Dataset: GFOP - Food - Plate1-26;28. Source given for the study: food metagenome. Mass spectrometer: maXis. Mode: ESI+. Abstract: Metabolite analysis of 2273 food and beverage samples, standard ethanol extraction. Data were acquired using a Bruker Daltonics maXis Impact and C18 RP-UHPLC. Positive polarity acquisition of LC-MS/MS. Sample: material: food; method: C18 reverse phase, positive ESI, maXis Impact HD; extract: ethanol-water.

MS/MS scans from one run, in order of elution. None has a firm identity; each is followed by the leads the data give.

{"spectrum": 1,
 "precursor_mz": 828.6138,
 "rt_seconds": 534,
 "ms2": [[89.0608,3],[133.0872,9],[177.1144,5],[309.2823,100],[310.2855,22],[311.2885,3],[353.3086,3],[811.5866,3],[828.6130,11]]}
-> Tentative composition C42H86NO14+. A better scan would help confirm this. Much of the strong signal is not assigned to this ion.

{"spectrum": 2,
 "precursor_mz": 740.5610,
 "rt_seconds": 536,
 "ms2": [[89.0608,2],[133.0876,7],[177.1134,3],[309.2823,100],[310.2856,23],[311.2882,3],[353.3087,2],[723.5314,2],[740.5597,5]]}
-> Tentative composition C38H78NO12+. A better scan would help confirm this. Much of the strong signal is not assigned to this ion.

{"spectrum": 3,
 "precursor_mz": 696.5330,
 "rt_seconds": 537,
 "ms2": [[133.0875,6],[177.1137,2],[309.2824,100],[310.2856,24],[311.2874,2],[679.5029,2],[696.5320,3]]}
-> Tentative composition C36H74NO11+. Much of the strong signal is not assigned to this ion.

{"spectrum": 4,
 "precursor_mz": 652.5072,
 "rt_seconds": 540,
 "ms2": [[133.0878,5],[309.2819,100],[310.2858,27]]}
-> Ion C34H70NO10+, likely [M+NH4]+ of C34H66O10; structure open. A better scan would help confirm this. Estimated probability 0.76.
Ranked candidates for C34H66O10 [M+NH4]+: 0.42 CCCCCCCCC=CCCCCCCCC(=O)OCCOCCOCCOCCOCCOCCOCCOCCO | 0.58 something else

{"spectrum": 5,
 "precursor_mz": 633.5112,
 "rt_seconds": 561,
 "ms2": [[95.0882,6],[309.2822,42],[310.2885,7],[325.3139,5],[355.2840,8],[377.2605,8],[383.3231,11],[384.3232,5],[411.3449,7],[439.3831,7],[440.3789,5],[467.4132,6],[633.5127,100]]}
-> Tentative composition C37H70NaO6+. A better scan would help confirm this.

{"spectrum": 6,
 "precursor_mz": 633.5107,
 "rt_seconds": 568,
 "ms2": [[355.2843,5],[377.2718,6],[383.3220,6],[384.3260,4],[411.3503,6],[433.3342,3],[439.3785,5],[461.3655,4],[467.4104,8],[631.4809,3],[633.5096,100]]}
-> Tentative composition C37H70NaO6+. A better scan would help confirm this. Estimated probability 0.71.

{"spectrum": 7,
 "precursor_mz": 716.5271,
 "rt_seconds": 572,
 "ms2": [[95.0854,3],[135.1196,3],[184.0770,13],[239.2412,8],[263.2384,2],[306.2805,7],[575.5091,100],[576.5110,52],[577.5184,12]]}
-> Precursor loses C2H8NO4P to 575.5091. The ion is C39H75NO8P+.

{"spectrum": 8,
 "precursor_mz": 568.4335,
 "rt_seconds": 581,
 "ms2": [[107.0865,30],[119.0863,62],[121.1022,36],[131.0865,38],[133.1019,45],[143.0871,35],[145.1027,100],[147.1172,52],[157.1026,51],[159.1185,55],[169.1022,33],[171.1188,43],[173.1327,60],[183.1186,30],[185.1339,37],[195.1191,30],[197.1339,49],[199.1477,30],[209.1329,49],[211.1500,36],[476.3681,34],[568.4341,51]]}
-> Fragments with one fitting formula: 121.1022 C9H13+, 107.0865 C8H11+. Formula candidates: C29H63NO7P+ (score 0.14, explains 100%). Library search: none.

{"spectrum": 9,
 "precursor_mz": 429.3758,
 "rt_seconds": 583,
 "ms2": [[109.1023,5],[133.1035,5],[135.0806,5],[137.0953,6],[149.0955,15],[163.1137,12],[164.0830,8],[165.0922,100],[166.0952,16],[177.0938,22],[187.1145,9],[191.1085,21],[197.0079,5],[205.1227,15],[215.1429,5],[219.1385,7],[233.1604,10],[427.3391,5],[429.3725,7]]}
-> Tentative composition C29H49O2+. Likely class: Prenol lipids. Estimated probability 0.69.
Ranked candidates for C29H48O2 [M+H]+: 0.24 C=C(C)CCCC(C)CCCC(C)CCCC1(C)CCc2c(C)c(O)c(C)c(C)c2O1 | 0.76 something else

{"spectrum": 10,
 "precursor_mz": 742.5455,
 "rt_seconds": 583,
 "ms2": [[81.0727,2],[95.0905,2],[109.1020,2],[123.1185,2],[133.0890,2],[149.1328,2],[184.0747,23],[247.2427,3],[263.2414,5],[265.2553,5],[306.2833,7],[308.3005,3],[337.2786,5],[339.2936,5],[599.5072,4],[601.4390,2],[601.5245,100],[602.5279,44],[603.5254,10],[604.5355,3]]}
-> Precursor loses C2H8NO4P to 601.5245. The ion is C41H77NO8P+.

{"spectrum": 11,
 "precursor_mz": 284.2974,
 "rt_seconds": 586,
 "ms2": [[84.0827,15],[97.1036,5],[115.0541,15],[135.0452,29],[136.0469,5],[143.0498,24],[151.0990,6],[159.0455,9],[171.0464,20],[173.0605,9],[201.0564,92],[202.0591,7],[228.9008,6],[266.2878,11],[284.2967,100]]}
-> Precursor loses H2O to 266.2878. The ion is C18H38NO+. A better scan would help confirm this. Much of the strong signal is not assigned to this ion.

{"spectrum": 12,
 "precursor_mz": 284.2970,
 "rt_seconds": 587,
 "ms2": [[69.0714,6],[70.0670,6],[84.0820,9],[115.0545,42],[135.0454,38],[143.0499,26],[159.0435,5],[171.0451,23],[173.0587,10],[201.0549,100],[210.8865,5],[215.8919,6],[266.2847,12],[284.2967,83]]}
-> Precursor loses H2O to 266.2847. The ion is C18H38NO+. A better scan would help confirm this. Much of the strong signal is not assigned to this ion.

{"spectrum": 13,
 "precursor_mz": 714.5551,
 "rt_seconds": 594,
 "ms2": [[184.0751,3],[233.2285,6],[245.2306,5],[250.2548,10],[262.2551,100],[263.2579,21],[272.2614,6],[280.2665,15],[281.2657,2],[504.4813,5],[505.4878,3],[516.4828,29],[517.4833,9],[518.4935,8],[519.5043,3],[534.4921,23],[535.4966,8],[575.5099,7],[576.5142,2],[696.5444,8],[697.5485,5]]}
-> Precursor loses C6H12O6 to 534.4921. Tentatively the lipid HexCer 34:2;O3 (C40H75NO9, [M+H]+). Estimated probability 0.53.

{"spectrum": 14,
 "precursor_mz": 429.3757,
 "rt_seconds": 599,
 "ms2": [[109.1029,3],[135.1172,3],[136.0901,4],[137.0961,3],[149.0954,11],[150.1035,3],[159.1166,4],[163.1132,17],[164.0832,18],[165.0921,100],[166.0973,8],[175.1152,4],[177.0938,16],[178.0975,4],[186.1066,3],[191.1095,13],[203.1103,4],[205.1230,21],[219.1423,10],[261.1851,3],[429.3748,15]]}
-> Tentative composition C29H49O2+. Likely class: Prenol lipids. Estimated probability 0.69.
Ranked candidates for C29H48O2 [M+H]+: 0.24 C=C(C)CCCC(C)CCCC(C)CCCC1(C)CCc2c(C)c(O)c(C)c(C)c2O1 | 0.76 something else

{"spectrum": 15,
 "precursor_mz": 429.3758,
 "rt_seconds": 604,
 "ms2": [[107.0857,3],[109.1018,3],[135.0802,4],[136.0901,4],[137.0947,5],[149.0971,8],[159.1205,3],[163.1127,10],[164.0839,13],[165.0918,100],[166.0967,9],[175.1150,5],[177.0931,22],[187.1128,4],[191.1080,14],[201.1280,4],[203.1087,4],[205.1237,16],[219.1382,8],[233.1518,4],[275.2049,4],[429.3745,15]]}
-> The ion is C29H49O2+. Likely class: Prenol lipids. A better scan would help confirm this. Estimated probability 0.94.
Ranked candidates for C29H48O2 [M+H]+: 0.30 C=C(C)CCCC(C)CCCC(C)CCCC1(C)CCc2c(C)c(O)c(C)c(C)c2O1 | 0.03 C=C(C)C(CCC(C)CCCC(C)C)CCC1(C)CCc2c(C)c(O)c(C)c(C)c2O1 | 0.67 something else

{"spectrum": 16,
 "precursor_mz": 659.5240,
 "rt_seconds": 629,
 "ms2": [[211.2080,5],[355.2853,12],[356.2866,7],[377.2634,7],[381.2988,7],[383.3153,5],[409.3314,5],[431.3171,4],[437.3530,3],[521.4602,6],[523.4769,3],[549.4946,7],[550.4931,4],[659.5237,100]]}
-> Tentative composition C39H72NaO6+.

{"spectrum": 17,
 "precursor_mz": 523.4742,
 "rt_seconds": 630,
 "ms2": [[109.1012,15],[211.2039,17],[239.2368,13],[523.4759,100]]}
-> Tentative composition C33H63O4+. Estimated probability 0.53.

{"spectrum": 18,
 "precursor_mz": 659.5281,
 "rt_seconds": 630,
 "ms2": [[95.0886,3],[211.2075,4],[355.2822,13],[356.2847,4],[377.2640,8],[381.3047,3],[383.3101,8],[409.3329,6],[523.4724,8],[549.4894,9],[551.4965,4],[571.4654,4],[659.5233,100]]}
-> Tentative composition C39H72NaO6+.

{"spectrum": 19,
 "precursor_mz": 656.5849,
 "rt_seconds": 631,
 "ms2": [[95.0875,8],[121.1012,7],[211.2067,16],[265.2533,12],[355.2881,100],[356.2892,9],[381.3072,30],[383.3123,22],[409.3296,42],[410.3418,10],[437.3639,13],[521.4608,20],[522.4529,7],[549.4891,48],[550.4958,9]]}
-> The ion is C39H78NO6+. A better scan would help confirm this.

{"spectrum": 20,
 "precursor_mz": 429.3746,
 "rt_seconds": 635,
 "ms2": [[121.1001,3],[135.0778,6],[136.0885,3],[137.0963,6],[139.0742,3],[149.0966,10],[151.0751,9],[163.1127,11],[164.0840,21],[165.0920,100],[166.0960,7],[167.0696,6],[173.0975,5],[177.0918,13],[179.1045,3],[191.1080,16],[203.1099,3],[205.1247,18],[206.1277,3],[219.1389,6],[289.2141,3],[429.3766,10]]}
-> Ion C29H49O2+, likely [M+H]+ of C29H48O2; structure open. Likely class: Prenol lipids. Estimated probability 0.72.
Ranked candidates for C29H48O2 [M+H]+: 0.30 C=C(C)CCCC(C)CCCC(C)CCCC1(C)CCc2c(C)c(O)c(C)c(C)c2O1 | 0.03 C=C(C)C(CCC(C)CCCC(C)C)CCC1(C)CCc2c(C)c(O)c(C)c(C)c2O1 | 0.67 something else

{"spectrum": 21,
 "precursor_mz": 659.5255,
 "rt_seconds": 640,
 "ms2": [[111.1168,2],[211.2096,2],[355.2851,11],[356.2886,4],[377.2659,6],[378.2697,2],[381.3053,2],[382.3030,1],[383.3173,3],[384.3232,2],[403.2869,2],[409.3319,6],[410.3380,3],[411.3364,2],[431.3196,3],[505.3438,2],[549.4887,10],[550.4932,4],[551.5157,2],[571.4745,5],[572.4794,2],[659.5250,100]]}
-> Tentative composition C39H72NaO6+.

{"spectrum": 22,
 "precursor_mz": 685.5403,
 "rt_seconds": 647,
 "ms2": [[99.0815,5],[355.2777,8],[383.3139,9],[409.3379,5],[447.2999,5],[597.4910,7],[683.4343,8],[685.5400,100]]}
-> Tentative composition C41H74NaO6+.
